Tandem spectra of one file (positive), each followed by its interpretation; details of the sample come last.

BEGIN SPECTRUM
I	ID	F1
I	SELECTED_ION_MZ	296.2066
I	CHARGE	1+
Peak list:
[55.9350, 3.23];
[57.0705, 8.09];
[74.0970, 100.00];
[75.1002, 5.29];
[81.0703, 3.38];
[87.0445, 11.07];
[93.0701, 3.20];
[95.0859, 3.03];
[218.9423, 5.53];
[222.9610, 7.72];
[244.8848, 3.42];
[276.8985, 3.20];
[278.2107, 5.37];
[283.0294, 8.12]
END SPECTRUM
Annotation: Tentative composition C13H30NO6+. Observed at 1.1 min.
Peaks:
- m/z 87.0445 C4H7O2+
- m/z 74.0970 C4H12N+
- m/z 57.0705 C4H9+

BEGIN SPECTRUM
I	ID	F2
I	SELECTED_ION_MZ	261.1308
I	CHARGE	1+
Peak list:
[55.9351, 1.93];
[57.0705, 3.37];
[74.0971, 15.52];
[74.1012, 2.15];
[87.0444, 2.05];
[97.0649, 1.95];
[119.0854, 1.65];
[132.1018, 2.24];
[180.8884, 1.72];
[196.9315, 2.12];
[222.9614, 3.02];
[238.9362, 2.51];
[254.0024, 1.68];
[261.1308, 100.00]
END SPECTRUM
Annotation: Tentative composition C10H22NaO6+. Another ion of the same compound would help confirm this. Observed at 0.9 min.

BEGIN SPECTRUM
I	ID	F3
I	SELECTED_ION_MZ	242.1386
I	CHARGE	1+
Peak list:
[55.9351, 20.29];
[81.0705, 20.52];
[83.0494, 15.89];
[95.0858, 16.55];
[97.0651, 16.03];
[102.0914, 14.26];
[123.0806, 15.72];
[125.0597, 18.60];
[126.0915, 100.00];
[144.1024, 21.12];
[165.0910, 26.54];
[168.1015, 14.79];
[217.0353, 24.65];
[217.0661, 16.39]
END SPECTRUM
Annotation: Tentative composition C12H20NO4+. Observed at 1.2 min.
Peaks:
- m/z 168.1015 C9H14NO2+
- m/z 165.0910 C10H13O2+
- m/z 125.0597 C7H9O2+
- m/z 123.0806 C8H11O+
- m/z 97.0651 C6H9O+
- m/z 95.0858 C7H11+
- m/z 83.0494 C5H7O+
- m/z 81.0705 C6H9+

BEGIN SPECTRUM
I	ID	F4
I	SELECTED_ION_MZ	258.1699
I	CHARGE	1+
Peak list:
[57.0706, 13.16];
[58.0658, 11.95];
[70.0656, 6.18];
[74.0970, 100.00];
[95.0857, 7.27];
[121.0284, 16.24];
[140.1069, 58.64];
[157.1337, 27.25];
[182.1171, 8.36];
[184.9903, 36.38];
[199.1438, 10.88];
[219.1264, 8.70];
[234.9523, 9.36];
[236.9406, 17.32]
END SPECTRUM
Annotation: Likely formula C13H23NO4 ([M+H]+, ion C13H24NO4+). Observed at 1.1 min.
Peaks:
- m/z 182.1171 C10H16NO2+
- m/z 140.1069 C8H14NO+
- m/z 121.0284 C7H5O2+
- m/z 95.0857 C7H11+
- m/z 74.0970 C4H12N+
- m/z 70.0656 C4H8N+
- m/z 58.0658 C3H8N+
- m/z 57.0706 C4H9+

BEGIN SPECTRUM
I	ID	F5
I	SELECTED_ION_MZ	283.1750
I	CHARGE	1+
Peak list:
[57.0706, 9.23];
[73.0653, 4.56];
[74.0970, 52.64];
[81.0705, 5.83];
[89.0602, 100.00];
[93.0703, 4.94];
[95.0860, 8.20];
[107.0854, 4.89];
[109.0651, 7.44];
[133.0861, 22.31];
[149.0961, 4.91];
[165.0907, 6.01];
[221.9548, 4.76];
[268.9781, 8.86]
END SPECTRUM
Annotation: Likely Hexaethylene glycol, OCCOCCOCCOCCOCCOCCO (C12H26O7, [M+H]+). Observed at 1.3 min.
Chance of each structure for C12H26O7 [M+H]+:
- Hexaethylene glycol, OCCOCCOCCOCCOCCOCCO 0.79
- none of these 0.21
Peaks:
- m/z 165.0907 C10H13O2+
- m/z 149.0961 C10H13O+
- m/z 109.0651 C7H9O+
- m/z 107.0854 C8H11+
- m/z 95.0860 C7H11+
- m/z 93.0703 C7H9+
- m/z 89.0602 C4H9O2+
- m/z 81.0705 C6H9+
- m/z 73.0653 C4H9O+
- m/z 57.0706 C4H9+

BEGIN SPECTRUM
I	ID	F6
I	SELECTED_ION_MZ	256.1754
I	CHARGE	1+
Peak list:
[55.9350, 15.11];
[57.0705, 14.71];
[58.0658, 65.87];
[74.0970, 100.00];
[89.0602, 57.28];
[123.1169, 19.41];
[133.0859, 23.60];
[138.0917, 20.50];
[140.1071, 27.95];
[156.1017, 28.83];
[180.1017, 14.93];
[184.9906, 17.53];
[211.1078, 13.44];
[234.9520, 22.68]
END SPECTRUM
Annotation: Tentative composition C10H26NO6+. Observed at 1.0 min.
Peaks:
- m/z 156.1017 C8H14NO2+
- m/z 123.1169 C9H15+
- m/z 89.0602 C4H9O2+
- m/z 57.0705 C4H9+

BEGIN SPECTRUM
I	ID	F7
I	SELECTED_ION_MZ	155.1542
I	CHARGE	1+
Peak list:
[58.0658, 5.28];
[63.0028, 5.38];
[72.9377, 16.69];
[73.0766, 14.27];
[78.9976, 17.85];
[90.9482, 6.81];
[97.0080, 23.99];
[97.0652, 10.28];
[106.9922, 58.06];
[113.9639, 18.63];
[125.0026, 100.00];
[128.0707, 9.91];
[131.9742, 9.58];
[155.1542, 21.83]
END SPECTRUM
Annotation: Tentative composition C9H19N2+. This spectrum alone may not be enough to confirm it. Some main peaks are unassigned, so the spectrum may be mixed. Observed at 1.1 min.

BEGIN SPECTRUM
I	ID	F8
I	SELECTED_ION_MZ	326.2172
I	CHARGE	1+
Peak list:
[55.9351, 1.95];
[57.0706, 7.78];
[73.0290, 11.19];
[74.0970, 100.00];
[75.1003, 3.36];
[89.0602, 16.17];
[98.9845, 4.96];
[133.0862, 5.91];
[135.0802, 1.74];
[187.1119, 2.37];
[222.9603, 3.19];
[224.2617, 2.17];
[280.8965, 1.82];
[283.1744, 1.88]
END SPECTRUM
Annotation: Tentative composition C14H32NO7+. Observed at 0.9 min.
Peaks:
- m/z 89.0602 C4H9O2+
- m/z 74.0970 C4H12N+
- m/z 73.0290 C3H5O2+
- m/z 57.0706 C4H9+

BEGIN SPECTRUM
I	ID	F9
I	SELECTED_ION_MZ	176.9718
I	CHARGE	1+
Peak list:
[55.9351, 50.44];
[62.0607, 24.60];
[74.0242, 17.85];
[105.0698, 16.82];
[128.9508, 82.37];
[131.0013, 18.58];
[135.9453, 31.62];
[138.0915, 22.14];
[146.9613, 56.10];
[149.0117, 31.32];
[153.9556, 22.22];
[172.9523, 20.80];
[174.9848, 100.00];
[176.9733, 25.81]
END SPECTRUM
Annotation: Likely iron adduct ion: FeC4H6N2ONa+. Observed at 1.2 min.

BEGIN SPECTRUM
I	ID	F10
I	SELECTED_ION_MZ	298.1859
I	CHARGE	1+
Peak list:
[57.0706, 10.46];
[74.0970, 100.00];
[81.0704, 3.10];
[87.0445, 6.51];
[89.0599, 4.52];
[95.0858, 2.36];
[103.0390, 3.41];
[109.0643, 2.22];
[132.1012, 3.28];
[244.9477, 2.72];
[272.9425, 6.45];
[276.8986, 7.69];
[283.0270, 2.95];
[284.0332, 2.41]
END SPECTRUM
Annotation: Tentative composition C12H28NO7+. Observed at 1.0 min.
Peaks:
- m/z 89.0599 C4H9O2+
- m/z 87.0445 C4H7O2+
- m/z 57.0706 C4H9+

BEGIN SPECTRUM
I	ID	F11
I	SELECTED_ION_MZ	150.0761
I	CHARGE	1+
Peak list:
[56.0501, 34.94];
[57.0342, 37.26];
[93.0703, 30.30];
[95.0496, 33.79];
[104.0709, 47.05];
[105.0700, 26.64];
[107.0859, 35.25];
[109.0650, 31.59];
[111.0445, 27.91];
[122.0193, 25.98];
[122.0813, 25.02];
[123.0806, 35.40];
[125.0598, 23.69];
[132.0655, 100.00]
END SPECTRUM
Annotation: Likely formula C5H11NO4 ([M+H]+, ion C5H12NO4+). Some main peaks are unassigned, so the spectrum may be mixed. Observed at 1.1 min.

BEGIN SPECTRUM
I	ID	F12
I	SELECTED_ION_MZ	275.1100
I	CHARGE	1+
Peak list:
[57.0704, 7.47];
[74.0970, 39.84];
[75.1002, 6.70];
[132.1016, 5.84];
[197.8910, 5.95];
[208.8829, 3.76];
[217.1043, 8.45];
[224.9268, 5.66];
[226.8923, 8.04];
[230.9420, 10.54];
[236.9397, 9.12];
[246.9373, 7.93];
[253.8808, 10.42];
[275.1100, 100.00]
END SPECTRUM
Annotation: Low-mass fragments fit 132.1016 C6H14NO2+, 57.0704 C4H9+. Observed at 1.1 min.

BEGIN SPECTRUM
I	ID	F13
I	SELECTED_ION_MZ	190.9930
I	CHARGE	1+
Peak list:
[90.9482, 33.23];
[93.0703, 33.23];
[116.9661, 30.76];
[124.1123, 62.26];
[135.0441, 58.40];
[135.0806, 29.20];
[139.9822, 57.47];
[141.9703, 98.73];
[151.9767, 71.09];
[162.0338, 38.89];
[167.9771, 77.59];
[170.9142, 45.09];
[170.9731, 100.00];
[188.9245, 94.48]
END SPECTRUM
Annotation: Likely inorganic or metal-containing ion. Observed at 1.0 min.

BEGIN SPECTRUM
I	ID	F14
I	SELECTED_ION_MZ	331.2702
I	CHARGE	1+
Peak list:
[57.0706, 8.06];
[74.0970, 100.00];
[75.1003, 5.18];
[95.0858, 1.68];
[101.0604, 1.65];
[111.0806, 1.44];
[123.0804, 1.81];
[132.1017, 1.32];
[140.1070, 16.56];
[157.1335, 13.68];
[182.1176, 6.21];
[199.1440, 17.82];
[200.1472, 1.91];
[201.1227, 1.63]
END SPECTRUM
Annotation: Low-mass fragments fit 157.1335 C8H17N2O+, 140.1070 C8H14NO+, 74.0970 C4H12N+. Formula candidates: C16H35N4O3+ (score 0.39, explains 70%). Observed at 1.1 min.

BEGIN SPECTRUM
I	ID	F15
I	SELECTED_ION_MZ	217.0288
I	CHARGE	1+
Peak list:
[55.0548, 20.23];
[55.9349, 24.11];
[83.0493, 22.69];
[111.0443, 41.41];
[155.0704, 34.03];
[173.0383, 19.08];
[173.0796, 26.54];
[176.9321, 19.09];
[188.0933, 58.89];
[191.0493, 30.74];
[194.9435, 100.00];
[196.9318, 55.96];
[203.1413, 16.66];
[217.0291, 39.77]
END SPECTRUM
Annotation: Mass differences fit CO2 to 173.0383. Low-mass fragments fit 111.0443 C6H7O2+, 83.0493 C5H7O+, 55.0548 C4H7+. Observed at 1.0 min.

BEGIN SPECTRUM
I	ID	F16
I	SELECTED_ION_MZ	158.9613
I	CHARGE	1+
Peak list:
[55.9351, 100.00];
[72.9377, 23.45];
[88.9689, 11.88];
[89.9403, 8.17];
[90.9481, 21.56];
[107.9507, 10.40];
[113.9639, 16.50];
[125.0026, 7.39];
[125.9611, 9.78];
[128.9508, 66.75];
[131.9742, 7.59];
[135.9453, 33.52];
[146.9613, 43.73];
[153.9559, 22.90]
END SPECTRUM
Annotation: Likely inorganic or metal-containing ion. Observed at 1.1 min.

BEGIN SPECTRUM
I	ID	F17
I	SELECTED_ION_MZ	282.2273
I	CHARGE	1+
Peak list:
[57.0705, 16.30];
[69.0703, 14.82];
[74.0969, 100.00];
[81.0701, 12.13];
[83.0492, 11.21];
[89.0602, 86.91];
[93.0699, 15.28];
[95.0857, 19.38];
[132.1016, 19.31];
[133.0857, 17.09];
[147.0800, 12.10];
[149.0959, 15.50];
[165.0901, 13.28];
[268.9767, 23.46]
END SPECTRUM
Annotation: Tentative composition C13H32NO5+. Another ion of the same compound would help confirm this. Observed at 1.2 min.
Peaks:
- m/z 149.0959 C10H13O+
- m/z 132.1016 C6H14NO2+
- m/z 95.0857 C7H11+
- m/z 93.0699 C7H9+
- m/z 89.0602 C4H9O2+
- m/z 83.0492 C5H7O+
- m/z 81.0701 C6H9+
- m/z 74.0969 C4H12N+
- m/z 69.0703 C5H9+
- m/z 57.0705 C4H9+

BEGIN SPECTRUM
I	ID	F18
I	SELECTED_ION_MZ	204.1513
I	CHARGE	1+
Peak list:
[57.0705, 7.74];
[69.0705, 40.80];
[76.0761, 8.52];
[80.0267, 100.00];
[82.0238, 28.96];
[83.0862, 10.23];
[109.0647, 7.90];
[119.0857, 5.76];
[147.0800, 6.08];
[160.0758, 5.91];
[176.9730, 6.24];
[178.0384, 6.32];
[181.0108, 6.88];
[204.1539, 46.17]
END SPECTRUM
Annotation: Low-mass fragments fit 119.0857 C9H11+. Observed at 1.2 min.

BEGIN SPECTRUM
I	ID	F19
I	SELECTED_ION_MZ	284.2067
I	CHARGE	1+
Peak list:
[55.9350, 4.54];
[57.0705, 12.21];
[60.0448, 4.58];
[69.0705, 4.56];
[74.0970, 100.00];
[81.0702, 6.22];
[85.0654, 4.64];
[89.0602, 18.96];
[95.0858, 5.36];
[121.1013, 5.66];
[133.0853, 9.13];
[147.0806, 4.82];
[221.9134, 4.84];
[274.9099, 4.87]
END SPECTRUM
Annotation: Tentative composition C12H30NO6+. Observed at 1.0 min.
Peaks:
- m/z 147.0806 C10H11O+
- m/z 95.0858 C7H11+
- m/z 89.0602 C4H9O2+
- m/z 85.0654 C5H9O+
- m/z 81.0702 C6H9+
- m/z 69.0705 C5H9+
- m/z 57.0705 C4H9+

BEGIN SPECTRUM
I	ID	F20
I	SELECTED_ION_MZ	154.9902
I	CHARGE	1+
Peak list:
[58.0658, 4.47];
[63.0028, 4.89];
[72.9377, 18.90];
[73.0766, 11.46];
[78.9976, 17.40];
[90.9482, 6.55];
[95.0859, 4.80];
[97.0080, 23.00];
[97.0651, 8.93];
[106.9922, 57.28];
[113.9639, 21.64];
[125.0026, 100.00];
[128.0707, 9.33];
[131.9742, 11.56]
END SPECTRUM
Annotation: Likely iron adduct ion: FeC4H7N2O+. A better scan would help confirm this. Observed at 1.1 min.

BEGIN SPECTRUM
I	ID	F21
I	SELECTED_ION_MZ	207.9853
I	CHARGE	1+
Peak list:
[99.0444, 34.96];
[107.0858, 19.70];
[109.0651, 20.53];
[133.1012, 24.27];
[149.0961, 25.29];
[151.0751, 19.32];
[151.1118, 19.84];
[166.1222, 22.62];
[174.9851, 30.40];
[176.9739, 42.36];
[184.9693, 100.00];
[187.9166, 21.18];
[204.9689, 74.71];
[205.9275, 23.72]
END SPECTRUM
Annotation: No annotation. Observed at 1.3 min.

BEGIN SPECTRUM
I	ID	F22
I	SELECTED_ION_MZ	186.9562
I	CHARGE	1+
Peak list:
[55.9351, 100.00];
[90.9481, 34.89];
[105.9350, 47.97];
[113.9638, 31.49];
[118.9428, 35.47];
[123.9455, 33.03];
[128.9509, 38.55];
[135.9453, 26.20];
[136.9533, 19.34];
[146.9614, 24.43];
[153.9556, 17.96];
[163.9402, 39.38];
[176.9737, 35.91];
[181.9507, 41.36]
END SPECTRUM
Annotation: Likely inorganic or metal-containing ion. Observed at 1.1 min.

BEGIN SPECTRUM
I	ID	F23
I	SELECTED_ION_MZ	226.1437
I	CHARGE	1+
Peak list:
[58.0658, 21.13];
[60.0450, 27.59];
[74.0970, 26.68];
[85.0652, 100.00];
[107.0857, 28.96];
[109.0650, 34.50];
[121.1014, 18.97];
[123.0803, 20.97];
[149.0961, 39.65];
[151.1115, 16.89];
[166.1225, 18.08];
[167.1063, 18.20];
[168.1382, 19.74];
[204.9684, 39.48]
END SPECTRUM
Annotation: Tentative composition C12H20NO3+. Observed at 1.1 min.
Peaks:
- m/z 168.1382 C10H18NO+
- m/z 167.1063 C10H15O2+
- m/z 166.1225 C10H16NO+
- m/z 151.1115 C10H15O+
- m/z 149.0961 C10H13O+
- m/z 123.0803 C8H11O+
- m/z 109.0650 C7H9O+
- m/z 107.0857 C8H11+
- m/z 85.0652 C5H9O+
- m/z 74.0970 C4H12N+
- m/z 60.0450 C2H6NO+
- m/z 58.0658 C3H8N+

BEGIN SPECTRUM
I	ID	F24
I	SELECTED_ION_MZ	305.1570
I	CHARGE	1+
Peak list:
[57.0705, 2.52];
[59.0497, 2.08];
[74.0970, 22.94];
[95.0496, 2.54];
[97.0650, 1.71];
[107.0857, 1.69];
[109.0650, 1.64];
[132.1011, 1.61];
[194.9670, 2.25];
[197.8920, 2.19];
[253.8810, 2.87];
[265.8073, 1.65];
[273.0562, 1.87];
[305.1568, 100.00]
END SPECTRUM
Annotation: The ion is C12H26NaO7+. Another ion of the same compound would help confirm this. Observed at 1.3 min.

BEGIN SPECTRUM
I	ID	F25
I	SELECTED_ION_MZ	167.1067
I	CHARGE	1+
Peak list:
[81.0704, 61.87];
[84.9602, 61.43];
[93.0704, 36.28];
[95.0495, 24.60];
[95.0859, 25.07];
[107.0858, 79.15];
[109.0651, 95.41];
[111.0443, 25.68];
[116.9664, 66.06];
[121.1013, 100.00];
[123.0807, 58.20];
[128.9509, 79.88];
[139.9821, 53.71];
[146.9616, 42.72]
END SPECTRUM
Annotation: Mass differences fit C4H8 to 111.0443, C2H4O2 to 107.0858. Low-mass fragments fit 123.0807 C8H11O+, 111.0443 C6H7O2+, 109.0651 C7H9O+, 107.0858 C8H11+, 95.0859 C7H11+, 95.0495 C6H7O+, 93.0704 C7H9+, 81.0704 C6H9+. Observed at 1.0 min.

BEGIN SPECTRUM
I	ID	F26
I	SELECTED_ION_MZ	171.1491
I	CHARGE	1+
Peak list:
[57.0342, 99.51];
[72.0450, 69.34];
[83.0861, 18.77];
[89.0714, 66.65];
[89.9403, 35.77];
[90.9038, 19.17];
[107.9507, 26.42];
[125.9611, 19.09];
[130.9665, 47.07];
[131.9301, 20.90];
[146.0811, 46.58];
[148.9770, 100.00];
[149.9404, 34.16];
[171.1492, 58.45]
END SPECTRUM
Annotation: Likely formula C9H18N2O ([M+H]+, ion C9H19N2O+). Some main peaks are unassigned, so the spectrum may be mixed. Observed at 1.2 min.

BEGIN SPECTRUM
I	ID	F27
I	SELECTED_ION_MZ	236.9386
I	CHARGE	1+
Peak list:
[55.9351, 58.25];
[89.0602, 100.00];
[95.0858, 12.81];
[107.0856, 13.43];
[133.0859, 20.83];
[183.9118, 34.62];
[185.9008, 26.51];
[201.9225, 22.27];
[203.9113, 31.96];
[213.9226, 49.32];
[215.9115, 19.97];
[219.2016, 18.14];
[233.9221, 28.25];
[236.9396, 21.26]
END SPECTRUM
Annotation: Likely inorganic or metal-containing ion. A better scan would help confirm this. Observed at 1.0 min.

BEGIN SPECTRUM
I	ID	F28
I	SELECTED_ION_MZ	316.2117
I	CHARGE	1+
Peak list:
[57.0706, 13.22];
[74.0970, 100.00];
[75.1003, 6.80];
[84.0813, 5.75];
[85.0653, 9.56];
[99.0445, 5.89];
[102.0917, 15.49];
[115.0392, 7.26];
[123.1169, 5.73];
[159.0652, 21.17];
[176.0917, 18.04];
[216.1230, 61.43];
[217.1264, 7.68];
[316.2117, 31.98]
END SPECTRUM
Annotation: Likely formula C16H29NO5 ([M+H]+, ion C16H30NO5+). Observed at 1.3 min.
Chance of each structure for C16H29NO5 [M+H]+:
- COC(=O)CCC(=O)OCCN1C(C)(C)CC(O)CC1(C)C 0.45
- C=C(CC(=O)OC)OOCCN1C(C)(C)CC(O)CC1(C)C 0.14
- CC1(C)CC(O)CC(C)(C)N1CCOC(=O)CCCC(=O)O (in silico) 0.03
- none of these 0.38
Peaks:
- m/z 316.2117 C16H30NO5+ (precursor)
- m/z 216.1230 C10H18NO4+
- m/z 176.0917 C7H14NO4+
- m/z 159.0652 C7H11O4+
- m/z 123.1169 C9H15+
- m/z 115.0392 C5H7O3+
- m/z 102.0917 C5H12NO+
- m/z 99.0445 C5H7O2+
- m/z 85.0653 C5H9O+
- m/z 84.0813 C5H10N+
- m/z 74.0970 C4H12N+
- m/z 57.0706 C4H9+

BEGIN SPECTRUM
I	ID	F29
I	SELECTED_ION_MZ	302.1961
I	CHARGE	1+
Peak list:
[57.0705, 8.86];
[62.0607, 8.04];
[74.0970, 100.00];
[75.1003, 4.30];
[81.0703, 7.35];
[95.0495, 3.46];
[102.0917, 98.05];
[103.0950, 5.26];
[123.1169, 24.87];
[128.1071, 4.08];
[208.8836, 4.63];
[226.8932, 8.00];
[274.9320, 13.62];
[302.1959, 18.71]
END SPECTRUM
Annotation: Tentative composition C15H28NO5+. Observed at 0.9 min.
Peaks:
- m/z 302.1959 C15H28NO5+ (precursor)
- m/z 128.1071 C7H14NO+
- m/z 123.1169 C9H15+
- m/z 102.0917 C5H12NO+
- m/z 81.0703 C6H9+
- m/z 74.0970 C4H12N+
- m/z 62.0607 C2H8NO+
- m/z 57.0705 C4H9+

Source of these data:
Source given for the study: environmental samples
Instrument: Q Exactive HF
Preparation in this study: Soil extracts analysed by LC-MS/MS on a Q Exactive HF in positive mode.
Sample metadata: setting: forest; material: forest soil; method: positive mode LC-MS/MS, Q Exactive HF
Project: Tuebingen Forest Soil Meta-Metabolome
